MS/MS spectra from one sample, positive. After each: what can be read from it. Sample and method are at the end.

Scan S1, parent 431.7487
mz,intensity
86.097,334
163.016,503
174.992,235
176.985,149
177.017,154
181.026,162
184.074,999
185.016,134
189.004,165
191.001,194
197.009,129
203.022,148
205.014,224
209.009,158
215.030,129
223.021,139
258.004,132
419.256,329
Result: Small ions: 86.097 C5H12N+. RT = 13.3 min

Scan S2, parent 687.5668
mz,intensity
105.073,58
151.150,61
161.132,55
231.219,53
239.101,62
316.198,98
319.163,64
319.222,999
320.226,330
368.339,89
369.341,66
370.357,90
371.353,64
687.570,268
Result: C45H76NaO3+; most likely C45H76O3 as [M+Na]+. No structure assigned. Likely class: Steroids and steroid derivatives. RT = 11.1 min

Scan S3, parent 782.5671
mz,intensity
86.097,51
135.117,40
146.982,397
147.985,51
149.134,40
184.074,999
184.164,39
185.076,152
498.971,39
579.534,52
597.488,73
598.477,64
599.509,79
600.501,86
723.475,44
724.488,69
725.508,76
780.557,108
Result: Tentative composition C44H81NO8P+. Likely class: Glycerophospholipids. RT = 13.1 min

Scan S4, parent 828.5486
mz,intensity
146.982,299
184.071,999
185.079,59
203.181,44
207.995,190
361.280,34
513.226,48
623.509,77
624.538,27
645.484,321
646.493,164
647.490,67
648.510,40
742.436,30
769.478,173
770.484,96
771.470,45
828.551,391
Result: Tentative composition C46H80NNaO8P+. Likely class: Glycerophospholipids. RT = 13.2 min

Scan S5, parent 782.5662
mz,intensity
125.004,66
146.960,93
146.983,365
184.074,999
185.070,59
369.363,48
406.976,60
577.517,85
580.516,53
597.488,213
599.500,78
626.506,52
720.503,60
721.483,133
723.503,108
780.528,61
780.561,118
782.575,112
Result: Tentative composition C44H81NO8P+. Likely class: Glycerophospholipids. RT = 11.5 min

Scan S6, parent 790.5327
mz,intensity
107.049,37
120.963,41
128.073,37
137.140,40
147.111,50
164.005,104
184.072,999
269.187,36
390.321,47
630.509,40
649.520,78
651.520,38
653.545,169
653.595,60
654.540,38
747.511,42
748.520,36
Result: Tentative composition C45H77NO8P+. RT = 13.1 min

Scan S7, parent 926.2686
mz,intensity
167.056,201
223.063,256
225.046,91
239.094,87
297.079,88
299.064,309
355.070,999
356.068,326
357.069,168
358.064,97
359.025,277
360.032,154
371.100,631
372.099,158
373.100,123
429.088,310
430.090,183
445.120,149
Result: Likely siloxane background ion. RT = 11.4 min

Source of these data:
MS platform: maXis
Study design: Blood samples from antibiotic-treated mice were profiled by mass spectrometry.
Run details: method: maXis qTOF; run type: blank
Dataset: Antibiotic Mice blood 2.11.19
